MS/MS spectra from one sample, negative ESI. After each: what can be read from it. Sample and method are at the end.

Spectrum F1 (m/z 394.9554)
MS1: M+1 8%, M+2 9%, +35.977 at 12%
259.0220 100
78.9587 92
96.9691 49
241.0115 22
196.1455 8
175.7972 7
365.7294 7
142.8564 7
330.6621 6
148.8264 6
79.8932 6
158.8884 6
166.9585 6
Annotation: Reads as inorganic or metal-containing ion. This scan alone may not settle the call. RT 6.3 min. Energy setting: 35.

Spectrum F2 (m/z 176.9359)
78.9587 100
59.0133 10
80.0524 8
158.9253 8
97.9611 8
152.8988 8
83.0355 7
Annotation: Neutral losses: H3PO4 to 78.9587. RT 6.4 min. Energy setting: 35.

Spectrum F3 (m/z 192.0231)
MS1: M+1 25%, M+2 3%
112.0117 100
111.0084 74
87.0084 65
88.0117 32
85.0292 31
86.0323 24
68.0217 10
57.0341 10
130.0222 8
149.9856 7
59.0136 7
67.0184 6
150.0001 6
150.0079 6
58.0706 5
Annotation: The ion is C6H7O7-. Likely class: Carboxylic acids and derivatives. The selected precursor is its M+1 isotope peak. RT 6.3 min. Energy setting: 35.

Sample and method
Sample origin: Vibrio cholerae
MS platform: Thermo Fusion Orbitrap
Strain: N16961 background
Material: bacterial cells
Method: hilic neg
Run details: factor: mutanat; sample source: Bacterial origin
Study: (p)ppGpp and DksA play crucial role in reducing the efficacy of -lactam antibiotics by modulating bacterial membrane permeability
